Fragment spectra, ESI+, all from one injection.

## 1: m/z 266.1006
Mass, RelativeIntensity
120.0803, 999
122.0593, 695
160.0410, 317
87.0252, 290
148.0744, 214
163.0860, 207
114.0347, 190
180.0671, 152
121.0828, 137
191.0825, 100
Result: By mass alone: 120.0803 C8H10N+. Possible markers: 120.0803 (phenylalanine immonium). Retention time: 179 s.

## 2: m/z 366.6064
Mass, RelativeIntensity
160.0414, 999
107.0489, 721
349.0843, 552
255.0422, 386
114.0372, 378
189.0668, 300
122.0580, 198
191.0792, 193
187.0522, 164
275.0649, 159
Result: By mass alone: 107.0489 C7H7O+. Retention time: 185 s.

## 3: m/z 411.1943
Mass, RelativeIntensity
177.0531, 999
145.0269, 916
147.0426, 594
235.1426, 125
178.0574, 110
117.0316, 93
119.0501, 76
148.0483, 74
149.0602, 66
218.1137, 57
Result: [M+H]+ of C23H26N2O5, probably COc1cc(C=CC(=O)NCCCCNC(=O)C=Cc2ccc(O)cc2)ccc1O. Likely class: Cinnamic acids and derivatives. Retention time: 241 s.
Fragment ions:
145.0269: C9H5O2+
147.0426: C9H7O2+ coumaroyl acylium
177.0531: C10H9O3+ feruloyl acylium
235.1426: C13H19N2O2+ (*NCCCCNC(=O)C=Cc1ccc(O)cc1)
Structure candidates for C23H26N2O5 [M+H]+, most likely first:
COc1cc(C=CC(=O)NCCCCNC(=O)C=Cc2ccc(O)cc2)ccc1O: 72%
Coumaroyl feruloylputrescine, COc1cc(C=CC(=O)N(CCCCN)C(=O)C=Cc2ccc(O)cc2)ccc1O: 4%
other: 24%

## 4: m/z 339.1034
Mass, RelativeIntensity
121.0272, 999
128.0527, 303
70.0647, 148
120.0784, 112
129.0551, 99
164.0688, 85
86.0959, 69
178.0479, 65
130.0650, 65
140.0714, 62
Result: Ion C15H19N2O5S+, likely [M+H]+ of C15H18N2O5S; structure open. Likely class: Carboxylic acids and derivatives. A better scan would help confirm this. Retention time: 196 s.
Fragment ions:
70.0647: C4H8N+
86.0959: C5H12N+
121.0272: C7H5O2+
128.0527: C6H10NS+
130.0650: C9H8N+
164.0688: C9H10NO2+
178.0479: C9H8NO3+
Structure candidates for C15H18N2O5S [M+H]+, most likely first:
CC1(C)SC(CNC(=O)C(=O)c2ccc(O)cc2)NC1C(=O)O (in silico): 10%
CC1(C)SC(C(C=O)NC(=O)c2ccccc2O)NC1C(=O)O (in silico): 4%
other: 86%

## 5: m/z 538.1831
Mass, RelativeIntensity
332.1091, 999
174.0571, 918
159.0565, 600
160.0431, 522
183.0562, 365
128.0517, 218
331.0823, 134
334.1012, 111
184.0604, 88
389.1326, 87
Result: Ion C23H32N5O6S2+, likely [M+H]+ of C23H31N5O6S2; structure open. Retention time: 197 s.
Fragment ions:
128.0517: C6H10NS+
174.0571: C7H12NO2S+
183.0562: C6H9N5S+•
389.1326: C20H25N2O2S2+
Structure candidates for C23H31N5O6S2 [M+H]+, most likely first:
CC1(C)SC(CNC(=O)C2N3C(=O)C(NC(=O)C(N)c4ccc(O)cc4)C3SC2(C)C)NC1C(=O)O (in silico): 23%
other: 77%

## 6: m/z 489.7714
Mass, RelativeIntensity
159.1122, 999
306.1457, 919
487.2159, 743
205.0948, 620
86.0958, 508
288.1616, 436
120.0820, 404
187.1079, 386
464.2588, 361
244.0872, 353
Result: By mass alone: 86.0958 C5H12N+. Possible markers: 86.0958 (leucine or isoleucine immonium). Retention time: 186 s.

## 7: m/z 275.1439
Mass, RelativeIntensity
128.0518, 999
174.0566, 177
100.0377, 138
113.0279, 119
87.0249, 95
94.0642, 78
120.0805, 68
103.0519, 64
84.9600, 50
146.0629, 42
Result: Ion formula probably C12H23N2O3S+. Retention time: 180 s.
Fragment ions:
87.0249: C4H7S+
94.0642: C6H8N+
120.0805: C8H10N+
128.0518: C6H10NS+
146.0629: C6H12NOS+
174.0566: C7H12NO2S+

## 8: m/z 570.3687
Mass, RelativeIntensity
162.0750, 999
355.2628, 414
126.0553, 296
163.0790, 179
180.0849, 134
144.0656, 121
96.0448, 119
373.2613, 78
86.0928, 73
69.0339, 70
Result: By mass alone: 144.0656 C6H10NO3+, 96.0448 C5H6NO+, 69.0339 C4H5O+. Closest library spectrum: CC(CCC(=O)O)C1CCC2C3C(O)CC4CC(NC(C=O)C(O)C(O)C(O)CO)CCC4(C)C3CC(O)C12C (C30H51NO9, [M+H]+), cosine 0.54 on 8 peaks; too weak to name it. Retention time: 234 s.

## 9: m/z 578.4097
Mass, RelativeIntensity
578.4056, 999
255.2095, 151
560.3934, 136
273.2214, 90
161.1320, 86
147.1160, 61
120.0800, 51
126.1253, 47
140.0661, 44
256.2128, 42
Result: Ion C33H56NO7+, likely [M+H]+ of C33H55NO7; structure open. Likely class: Steroids and steroid derivatives. Retention time: 243 s.
Fragment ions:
120.0800: C8H10N+
147.1160: C11H15+
161.1320: C12H17+
255.2095: C19H27+
273.2214: C19H29O+
560.3934: C33H54NO6+
578.4056: C33H56NO7+ precursor
Structure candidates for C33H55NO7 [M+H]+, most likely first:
CC1CCC2(NC1)OC1CC3C4CCC5CC(OC6OC(CO)C(O)C(O)C6O)CCC5(C)C4CCC3(C)C1C2C: 29%
Capsicastrine, CC1CCC(C(C)C2C(O)CC3C4CC=C5CC(OC6OC(CO)C(O)C(O)C6O)CCC5(C)C4CCC32C)NC1: 25%
other: 46%

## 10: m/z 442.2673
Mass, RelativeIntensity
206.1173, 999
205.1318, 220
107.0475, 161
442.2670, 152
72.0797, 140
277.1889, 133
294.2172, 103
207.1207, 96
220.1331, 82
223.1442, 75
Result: By mass alone: 72.0797 C4H10N+. Retention time: 185 s.

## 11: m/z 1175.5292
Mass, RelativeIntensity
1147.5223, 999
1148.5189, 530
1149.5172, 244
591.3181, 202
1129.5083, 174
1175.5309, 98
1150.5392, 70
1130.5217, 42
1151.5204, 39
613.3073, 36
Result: Precursor loses CO to 1147.5223, CH2O2 to 1129.5083. Retention time: 248 s.

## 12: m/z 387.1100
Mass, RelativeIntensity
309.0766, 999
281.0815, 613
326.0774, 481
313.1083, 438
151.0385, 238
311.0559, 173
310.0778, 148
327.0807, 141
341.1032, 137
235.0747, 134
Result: Ion formula C20H19O8+; adduct and structure open. A better scan would help confirm this. Retention time: 211 s.

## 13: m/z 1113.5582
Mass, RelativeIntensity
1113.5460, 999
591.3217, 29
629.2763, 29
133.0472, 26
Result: Ion formula C53H86NaO23+; adduct and structure open. Another ion of the same compound would help confirm this. Retention time: 249 s.

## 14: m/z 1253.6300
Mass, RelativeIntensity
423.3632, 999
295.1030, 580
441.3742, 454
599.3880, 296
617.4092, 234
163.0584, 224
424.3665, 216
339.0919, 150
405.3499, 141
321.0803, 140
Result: Ion formula C59H97O28+; adduct and structure open. Retention time: 241 s.

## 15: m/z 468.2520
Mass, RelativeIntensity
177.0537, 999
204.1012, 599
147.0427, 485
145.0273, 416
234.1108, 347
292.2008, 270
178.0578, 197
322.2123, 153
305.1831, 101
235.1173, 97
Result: [M+H]+ of C26H33N3O5; a weak lead is COc1cc(C=CC(=O)NCCCNCCCCNC(=O)C=Cc2ccc(O)cc2)ccc1O or something close to it. Retention time: 201 s.
Fragment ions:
145.0273: C9H5O2+
147.0427: C9H7O2+
177.0537: C10H9O3+
204.1012: C12H14NO2+
234.1108: C13H16NO3+
292.2008: C16H26N3O2+
305.1831: C17H25N2O3+
Structure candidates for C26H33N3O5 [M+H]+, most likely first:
COc1cc(C=CC(=O)N(CCCCN)CCCNC(=O)C=Cc2ccc(O)cc2)ccc1O: 18%
COc1cc(C=CC(=O)NCCCN(CCCCN)C(=O)C=Cc2ccc(O)cc2)ccc1O: 10%
COc1cc(C=CC(=O)NCCCCNCCCNC(=O)C=Cc2ccc(O)cc2)ccc1O: 4%
COc1cc(C=CC(=O)NCCCNCCCCNC(=O)C=Cc2ccc(O)cc2)ccc1O: 4%
other: 64%

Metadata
Organism: Homo sapiens
Instrument: maXis
Preparation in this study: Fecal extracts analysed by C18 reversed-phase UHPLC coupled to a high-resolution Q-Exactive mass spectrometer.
Sample: clinical group: inflammatory bowel disease; material: feces
Data set: IBD Severity Part 2 Human Samples
